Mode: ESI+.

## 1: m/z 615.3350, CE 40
81.071 ... 0.7
106.920 ... 0.7
134.014 ... 0.7
185.043 ... 0.8
203.052 ... 3.7 (C6H12NaO6+)
227.053 ... 1.8 (C8H12NaO6+)
229.032 ... 1.0
245.063 ... 11.8 (C8H14NaO7+)
268.986 ... 0.6
271.042 ... 1.7
289.053 ... 43.3 (C9H14NaO9+)
290.057 ... 1.2
300.965 ... 1.7
331.260 ... 0.8
338.203 ... 0.7
349.273 ... 4.0 (C20H38NaO3+)
367.282 ... 6.7 (C20H40NaO4+)
377.865 ... 0.8
390.271 ... 0.6
523.101 ... 0.6
529.332 ... 1.4
553.337 ... 1.7
571.346 ... 10.5 (C28H52NaO10+ (loss of CO2))
579.309 ... 1.7
583.376 ... 0.7
597.324 ... 11.8 (C29H50NaO11+ (loss of H2O))
598.323 ... 0.9
615.335 ... 100.0 (C29H52NaO12+ precursor)
Annotation: Likely formula C29H52O12 ([M+Na]+, ion C29H52NaO12+). tR 361 s.

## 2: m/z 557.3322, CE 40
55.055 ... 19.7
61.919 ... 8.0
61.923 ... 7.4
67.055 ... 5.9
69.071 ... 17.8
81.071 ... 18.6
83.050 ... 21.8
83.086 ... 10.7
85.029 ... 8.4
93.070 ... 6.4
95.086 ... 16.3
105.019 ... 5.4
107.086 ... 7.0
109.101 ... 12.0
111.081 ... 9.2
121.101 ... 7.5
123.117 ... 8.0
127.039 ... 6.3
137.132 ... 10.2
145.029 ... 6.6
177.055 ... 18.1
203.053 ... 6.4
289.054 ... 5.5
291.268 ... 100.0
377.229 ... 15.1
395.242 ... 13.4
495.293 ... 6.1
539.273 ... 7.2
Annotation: Ranked ion formulas (unconfirmed): C29H49O10+, score 0.74. If right, neutral C29H48O10, [M+H]+. If C29H49O10+: fragment formulas: 291.268 C20H35O+, 177.055 C10H9O3+, 145.029 C9H5O2+, 137.132 C10H17+, 127.039 C6H7O3+, 123.117 C9H15+, 121.101 C9H13+, 111.081 C7H11O+, 109.101 C8H13+, 107.086 C8H11+, 105.019 C3H5O4+, 95.086 C7H11+, 93.070 C7H9+, 85.029 C4H5O2+, 83.086 C6H11+, 83.050 C5H7O+, 81.071 C6H9+, 69.071 C5H9+, 67.055 C5H7+, 55.055 C4H7+. The spectrum may be mixed. tR 361 s.

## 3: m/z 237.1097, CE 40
55.055 ... 4.4 (C4H7+ (loss of C7H11NaO4))
58.066 ... 7.2
67.055 ... 5.0 (C5H7+ (loss of C6H11NaO4))
69.071 ... 7.1 (C5H9+ (loss of C6H9NaO4))
73.047 ... 7.4
79.055 ... 8.1 (C6H7+ (loss of C5H11NaO4))
81.070 ... 12.5 (C6H9+ (loss of C5H9NaO4))
91.055 ... 7.3 (C7H7+ (loss of C4H11NaO4))
93.070 ... 7.6 (C7H9+ (loss of C4H9NaO4))
95.050 ... 4.3 (C6H7O+ (loss of C5H11NaO3))
95.086 ... 12.5 (C7H11+ (loss of C4H7NaO4))
105.070 ... 4.8 (C8H9+ (loss of C3H9NaO4))
107.086 ... 9.0 (C8H11+ (loss of C3H7NaO4))
109.065 ... 5.8 (C7H9O+ (loss of C4H9NaO3))
109.101 ... 7.9 (C8H13+ (loss of C3H5NaO4))
121.101 ... 6.5 (C9H13+ (loss of C2H5NaO4))
131.086 ... 16.8 (C10H11+ (loss of CH7NaO4))
133.065 ... 6.1 (C9H9O+ (loss of C2H9NaO3))
135.080 ... 7.4 (C9H11O+ (loss of C2H7NaO3))
149.096 ... 6.3 (C10H13O+ (loss of CH5NaO3))
161.060 ... 6.7
177.091 ... 6.2 (C11H13O2+ (loss of H5NaO2))
181.087 ... 6.3 (C10H13O3+ (loss of CH5NaO))
191.107 ... 5.6
219.102 ... 5.0
219.139 ... 6.2
223.064 ... 17.4
237.111 ... 100.0 (C11H18NaO4+ precursor)
Annotation: Likely formula C11H18O4 ([M+Na]+, ion C11H18NaO4+). The spectrum may be mixed. tR 361 s.

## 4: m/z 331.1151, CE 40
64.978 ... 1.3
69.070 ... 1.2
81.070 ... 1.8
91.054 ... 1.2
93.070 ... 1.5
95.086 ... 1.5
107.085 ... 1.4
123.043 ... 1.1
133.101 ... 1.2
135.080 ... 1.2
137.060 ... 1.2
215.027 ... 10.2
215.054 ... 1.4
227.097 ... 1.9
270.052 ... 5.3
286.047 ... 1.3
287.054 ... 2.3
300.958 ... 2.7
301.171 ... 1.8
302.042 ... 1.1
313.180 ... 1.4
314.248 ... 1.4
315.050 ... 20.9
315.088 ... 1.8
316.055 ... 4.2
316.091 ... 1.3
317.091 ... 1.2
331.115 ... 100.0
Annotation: Best ion formula, uncertain: C16H20NaO6+. The spectrum may be mixed. tR 361 s.

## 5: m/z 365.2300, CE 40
55.055 ... 5.2 (C4H7+)
64.978 ... 10.9
67.055 ... 5.4 (C5H7+)
72.081 ... 14.8
79.055 ... 4.6 (C6H7+)
81.070 ... 10.3 (C6H9+)
91.055 ... 5.3 (C7H7+)
93.070 ... 7.2 (C7H9+)
95.050 ... 6.6 (C6H7O+)
95.086 ... 7.6 (C7H11+)
105.070 ... 5.5 (C8H9+)
107.086 ... 4.3 (C8H11+)
109.065 ... 18.5 (C7H9O+)
109.101 ... 4.5 (C8H13+)
119.086 ... 5.5 (C9H11+)
121.101 ... 4.3 (C9H13+)
133.101 ... 4.2 (C10H13+)
145.101 ... 3.9 (C11H13+)
151.075 ... 3.7 (C9H11O2+)
185.043 ... 5.5 (C6H10NaO5+ (loss of C13H24))
203.053 ... 12.8
273.186 ... 4.7 (C18H25O2+ (loss of CH9NaO3))
300.963 ... 5.1
333.166 ... 5.3
333.204 ... 35.5 (C18H30NaO4+ (loss of CH4O))
347.184 ... 6.4
348.289 ... 7.3
365.229 ... 100.0 (C19H34NaO5+ precursor)
Annotation: Best ion formula, uncertain: C19H34NaO5+. Possibly formed in the source. The spectrum may be mixed. tR 361 s.

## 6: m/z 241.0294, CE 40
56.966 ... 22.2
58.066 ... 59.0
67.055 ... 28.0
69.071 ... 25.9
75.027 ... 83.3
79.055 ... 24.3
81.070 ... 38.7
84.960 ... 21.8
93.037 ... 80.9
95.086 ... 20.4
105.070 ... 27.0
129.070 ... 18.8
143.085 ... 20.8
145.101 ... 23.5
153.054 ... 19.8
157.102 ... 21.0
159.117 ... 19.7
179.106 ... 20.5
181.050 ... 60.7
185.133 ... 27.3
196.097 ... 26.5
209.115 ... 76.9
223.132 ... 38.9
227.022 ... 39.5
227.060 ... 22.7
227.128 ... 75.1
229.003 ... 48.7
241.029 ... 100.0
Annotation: Low-mass fragments fit 105.070 C8H9+, 79.055 C6H7+, 67.055 C5H7+. tR 361 s.

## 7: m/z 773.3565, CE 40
85.925 ... 3.3
85.930 ... 2.3
89.979 ... 2.0
109.065 ... 4.0 (C7H9O+)
185.042 ... 7.5 (C6H10NaO5+)
215.924 ... 20.5
227.052 ... 4.8 (C8H12NaO6+)
245.064 ... 7.3 (C8H14NaO7+)
275.196 ... 2.4
289.053 ... 7.8 (C9H14NaO9+)
300.945 ... 2.0
300.979 ... 4.1
345.240 ... 5.3 (C20H34NaO3+)
363.249 ... 5.9
405.261 ... 4.6
445.293 ... 18.1 (C25H42NaO5+)
447.270 ... 5.0
463.300 ... 3.0
507.294 ... 37.0 (C26H44NaO8+)
508.299 ... 2.7
525.302 ... 13.9 (C26H46NaO9+)
593.262 ... 2.7
671.336 ... 2.5
711.358 ... 4.5 (C34H56NaO14+ (loss of CH2O3))
729.365 ... 19.1
755.343 ... 5.2
773.357 ... 100.0 (C35H58NaO17+ precursor)
Annotation: Likely formula C35H58O17 ([M+Na]+, ion C35H58NaO17+). tR 361 s.

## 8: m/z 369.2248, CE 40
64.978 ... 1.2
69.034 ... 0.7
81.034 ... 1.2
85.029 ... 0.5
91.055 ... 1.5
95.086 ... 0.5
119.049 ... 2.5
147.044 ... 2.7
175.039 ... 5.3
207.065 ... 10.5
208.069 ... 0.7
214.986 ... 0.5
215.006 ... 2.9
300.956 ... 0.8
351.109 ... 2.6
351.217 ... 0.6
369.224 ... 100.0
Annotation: Low-mass fragments fit 91.055 C7H7+, 85.029 C4H5O2+, 81.034 C5H5O+, 69.034 C4H5O+. tR 361 s.

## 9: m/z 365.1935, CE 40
55.055 ... 0.7 (C4H7+)
64.978 ... 1.4
67.055 ... 1.1 (C5H7+)
72.081 ... 2.3
79.055 ... 0.9 (C6H7+)
81.071 ... 1.5 (C6H9+)
93.070 ... 1.5 (C7H9+)
95.049 ... 1.0 (C6H7O+)
95.086 ... 0.9 (C7H11+)
105.070 ... 0.7 (C8H9+)
107.086 ... 0.9 (C8H11+)
109.065 ... 3.2 (C7H9O+)
109.101 ... 1.0 (C8H13+)
119.085 ... 0.6 (C9H11+)
121.101 ... 0.7 (C9H13+)
133.101 ... 0.6 (C10H13+)
135.081 ... 0.6 (C9H11O+)
145.101 ... 0.9 (C11H13+)
185.043 ... 0.8 (C6H10NaO5+ (loss of C12H20O))
203.053 ... 2.3 (C6H12NaO6+ (loss of C12H18))
217.933 ... 1.8
273.185 ... 1.1 (C18H25O2+ (loss of H5NaO4))
333.166 ... 0.7
333.204 ... 6.4
334.206 ... 0.9
347.185 ... 1.6 (C18H28NaO5+ (loss of H2O))
348.290 ... 0.9
365.193 ... 100.0 (C18H30NaO6+ precursor)
Annotation: Likely formula C18H30O6 ([M+Na]+, ion C18H30NaO6+). tR 361 s.

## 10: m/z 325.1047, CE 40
55.055 ... 12.7 (C4H7+)
57.071 ... 7.0 (C4H9+)
67.055 ... 10.1 (C5H7+)
69.071 ... 19.5 (C5H9+)
81.070 ... 28.2 (C6H9+)
83.050 ... 8.7 (C5H7O+)
83.086 ... 11.5 (C6H11+)
93.070 ... 22.8 (C7H9+)
95.050 ... 12.3 (C6H7O+)
95.086 ... 22.8 (C7H11+)
105.070 ... 8.1 (C8H9+)
107.086 ... 15.4 (C8H11+)
109.065 ... 9.8 (C7H9O+)
109.102 ... 17.2 (C8H13+)
111.081 ... 8.7 (C7H11O+)
119.086 ... 6.1 (C9H11+)
121.101 ... 15.2 (C9H13+)
123.117 ... 12.6 (C9H15+)
127.075 ... 6.4 (C7H11O2+ (loss of C10H7NaO3))
133.101 ... 8.0 (C10H13+ (loss of C7H5NaO5))
135.117 ... 8.9 (C10H15+ (loss of C7H3NaO5))
149.132 ... 8.1
273.185 ... 6.1
289.253 ... 7.4
290.213 ... 7.3
307.190 ... 6.2
307.264 ... 18.9
325.105 ... 100.0 (C17H18NaO5+ precursor)
Annotation: Likely formula C17H18O5 ([M+Na]+, ion C17H18NaO5+). The spectrum may be mixed. tR 362 s.

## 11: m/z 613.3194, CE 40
81.071 ... 0.8
93.070 ... 1.4 (C7H9+)
186.823 ... 0.8
203.053 ... 2.6 (C6H12NaO6+)
213.800 ... 0.8
219.878 ... 2.4
219.904 ... 1.6
227.054 ... 1.3 (C8H12NaO6+)
229.033 ... 1.3 (C7H10NaO7+)
236.898 ... 0.8
245.063 ... 10.9 (C8H14NaO7+)
289.053 ... 30.5 (C9H14NaO9+)
300.963 ... 1.2
344.349 ... 0.8
347.256 ... 13.0 (C20H36NaO3+)
365.266 ... 15.5 (C20H38NaO4+)
497.236 ... 1.8 (C23H38NaO10+ (loss of C6H12O2))
527.318 ... 3.5 (C26H48NaO9+ (loss of C3H2O3))
551.323 ... 1.7 (C28H48NaO9+ (loss of CH2O3))
569.330 ... 14.5 (C28H50NaO10+ (loss of CO2))
595.308 ... 15.2 (C29H48NaO11+ (loss of H2O))
613.319 ... 100.0 (C29H50NaO12+ precursor)
Annotation: Likely formula C29H50O12 ([M+Na]+, ion C29H50NaO12+). tR 362 s.

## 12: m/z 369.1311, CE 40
64.978 ... 4.4
69.034 ... 2.4 (C4H5O+)
69.071 ... 2.2 (C5H9+)
81.034 ... 4.8 (C5H5O+)
81.070 ... 1.9 (C6H9+)
85.029 ... 2.1 (C4H5O2+)
91.055 ... 7.5 (C7H7+)
93.070 ... 1.9 (C7H9+)
95.086 ... 3.2 (C7H11+)
119.049 ... 11.6 (C8H7O+)
147.044 ... 11.2 (C9H7O2+)
175.039 ... 21.5 (C10H7O3+ (loss of C9H15NaO3))
207.065 ... 44.7 (C11H11O4+ (loss of C8H11NaO2))
208.070 ... 2.7
300.969 ... 3.7
351.110 ... 9.5
351.215 ... 3.1
351.265 ... 2.2
369.132 ... 100.0 (C19H22NaO6+ precursor)
Annotation: Best ion formula, uncertain: C19H22NaO6+. The call may need more than this one scan. The spectrum may be mixed. tR 363 s.
Ranked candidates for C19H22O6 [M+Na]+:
CCC(C)C(=O)OC1c2c(ccc3ccc(=O)oc23)OC(C)(C)C1O, p=0.06
CC(C)CC(=O)OC1c2c(ccc3ccc(=O)oc23)OC(C)(C)C1O, p=0.03
CCC(C)C(=O)OC1C(O)c2c(ccc3ccc(=O)oc23)OC1(C)C, p=0.03
something else, p=0.88

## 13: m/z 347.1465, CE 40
64.978 ... 4.2
81.070 ... 3.7
91.055 ... 3.4
93.070 ... 3.2
95.049 ... 2.6
95.086 ... 2.7
105.070 ... 2.6
109.065 ... 3.3
119.086 ... 2.5
136.061 ... 3.5
151.075 ... 3.5
177.055 ... 3.4
185.043 ... 2.5
214.748 ... 7.8
273.184 ... 2.8
289.142 ... 2.5
300.978 ... 3.8
315.120 ... 100.0 (C16H20NaO5+ (loss of CH4O))
315.157 ... 5.3
316.125 ... 8.8
329.174 ... 8.0
330.278 ... 3.1
347.144 ... 60.2 (C17H24NaO6+ precursor)
Annotation: Likely formula C17H24O6 ([M+Na]+, ion C17H24NaO6+). The spectrum may be mixed. tR 363 s.

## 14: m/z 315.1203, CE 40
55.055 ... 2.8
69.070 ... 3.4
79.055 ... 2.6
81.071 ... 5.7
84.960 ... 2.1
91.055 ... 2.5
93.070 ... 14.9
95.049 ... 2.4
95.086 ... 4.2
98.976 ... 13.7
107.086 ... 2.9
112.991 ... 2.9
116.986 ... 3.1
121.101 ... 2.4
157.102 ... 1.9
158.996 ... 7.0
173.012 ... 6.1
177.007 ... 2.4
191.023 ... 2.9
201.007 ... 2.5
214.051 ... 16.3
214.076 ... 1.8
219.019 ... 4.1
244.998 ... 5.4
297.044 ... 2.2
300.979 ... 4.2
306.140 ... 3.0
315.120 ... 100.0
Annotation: Best ion formula, uncertain: C16H20NaO5+. This ion alone may not settle the call. The spectrum may be mixed. tR 364 s.

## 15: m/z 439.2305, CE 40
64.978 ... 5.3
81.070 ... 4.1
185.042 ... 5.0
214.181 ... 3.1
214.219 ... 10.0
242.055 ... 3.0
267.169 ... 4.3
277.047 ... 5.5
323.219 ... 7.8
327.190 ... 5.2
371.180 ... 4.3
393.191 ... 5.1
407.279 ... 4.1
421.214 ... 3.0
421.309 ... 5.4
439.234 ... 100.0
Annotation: Best ion formula, uncertain: C21H36NaO8+. A better scan would help confirm this. The spectrum may be mixed. tR 364 s.

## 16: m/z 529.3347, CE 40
203.053 ... 14.5 (C6H12NaO6+)
214.833 ... 3.0
300.956 ... 0.8
349.270 ... 3.8
367.282 ... 0.6
529.334 ... 100.0 (C26H50NaO9+ precursor)
Annotation: Best ion formula, uncertain: C26H50NaO9+. tR 364 s.
Ranked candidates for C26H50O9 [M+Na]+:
CC(CO)CCCC(C)(CCCC(C)CCC(=O)C(C)CCO)OC1OC(CO)C(O)C(O)C1O (in silico), p=0.13
something else, p=0.87

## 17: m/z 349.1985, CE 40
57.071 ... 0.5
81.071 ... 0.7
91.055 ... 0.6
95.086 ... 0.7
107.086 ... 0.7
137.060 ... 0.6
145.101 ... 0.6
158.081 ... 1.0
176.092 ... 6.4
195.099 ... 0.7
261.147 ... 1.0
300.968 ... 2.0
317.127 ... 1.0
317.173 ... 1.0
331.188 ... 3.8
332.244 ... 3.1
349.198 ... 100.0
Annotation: Best ion formula, uncertain: C18H30NaO5+. A better scan would help confirm this. tR 364 s.

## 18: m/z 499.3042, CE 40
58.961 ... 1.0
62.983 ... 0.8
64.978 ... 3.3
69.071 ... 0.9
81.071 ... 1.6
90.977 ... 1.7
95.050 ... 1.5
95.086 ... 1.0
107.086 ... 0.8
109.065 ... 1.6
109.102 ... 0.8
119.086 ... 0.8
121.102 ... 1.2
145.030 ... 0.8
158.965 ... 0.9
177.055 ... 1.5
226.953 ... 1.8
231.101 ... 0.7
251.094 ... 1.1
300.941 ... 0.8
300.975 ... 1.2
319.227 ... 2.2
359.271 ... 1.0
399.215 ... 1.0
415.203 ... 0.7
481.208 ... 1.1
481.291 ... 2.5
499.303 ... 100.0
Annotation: Low-mass fragments fit 121.102 C9H13+, 119.086 C9H11+, 109.102 C8H13+, 109.065 C7H9O+, 107.086 C8H11+, 95.086 C7H11+, 95.050 C6H7O+, 81.071 C6H9+, 69.071 C5H9+. tR 365 s.

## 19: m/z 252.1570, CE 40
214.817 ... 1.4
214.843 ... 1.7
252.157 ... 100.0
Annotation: Best ion formula, uncertain: C12H23NNaO3+. This ion alone may not settle the call. tR 365 s.

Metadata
Species: Triticum aestivum
Mass spectrometer: Thermo Q Exactive HF-X Orbitrap
Method: positive polarity, C18
Extract: 80% methanol
Material: grain
Strain: Zhoumai 22
Sample: chromatography: Reversed phase; Thermo Hypersil GOLD C18 (100 x 2.1mm, 1.9um); cultivar: ZM22
Title: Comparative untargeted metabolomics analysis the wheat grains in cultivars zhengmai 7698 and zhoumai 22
